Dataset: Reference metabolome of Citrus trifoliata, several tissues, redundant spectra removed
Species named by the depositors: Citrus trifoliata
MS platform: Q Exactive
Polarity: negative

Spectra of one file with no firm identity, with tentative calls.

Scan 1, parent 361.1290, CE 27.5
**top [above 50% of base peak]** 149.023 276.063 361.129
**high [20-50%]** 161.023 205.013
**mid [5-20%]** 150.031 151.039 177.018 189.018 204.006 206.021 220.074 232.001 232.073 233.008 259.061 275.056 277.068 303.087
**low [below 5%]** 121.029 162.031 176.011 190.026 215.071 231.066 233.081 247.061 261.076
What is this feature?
C19H21O7-; most likely C19H22O7 as [M-H]-. No structure assigned. Confidence 0.82.
Fragment ions: 361.129: precursor; 303.087: C16H15O6- (loss of C3H6O); 276.063: C14H12O6-•; 275.056: C14H11O6- (loss of C5H10O); 259.061: C14H11O5-; 247.061: C13H11O5-; 232.073: C13H12O4-•; 231.066: C13H11O4-; 220.074: C12H12O4-•; 215.071: C13H11O3-

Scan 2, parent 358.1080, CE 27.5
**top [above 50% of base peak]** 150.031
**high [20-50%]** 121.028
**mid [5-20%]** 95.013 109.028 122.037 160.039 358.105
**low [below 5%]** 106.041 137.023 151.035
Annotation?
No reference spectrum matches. Tentative formulas, best first: C17H17ClN5O2- 0.18. Fragments with one fitting formula: 150.031 C6H4N3O2-.

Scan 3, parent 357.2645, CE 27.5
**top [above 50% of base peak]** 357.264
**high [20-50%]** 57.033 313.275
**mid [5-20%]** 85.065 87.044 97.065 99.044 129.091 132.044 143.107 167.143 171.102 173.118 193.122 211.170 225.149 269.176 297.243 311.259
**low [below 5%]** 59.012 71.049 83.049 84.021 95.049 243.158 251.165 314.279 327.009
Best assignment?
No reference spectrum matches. No confident formula. Precursor loses CO2 to 313.275, CH2O2 to 311.259, C2H4O2 to 297.243. Fragments with one fitting formula: 173.118 C9H17O3-.
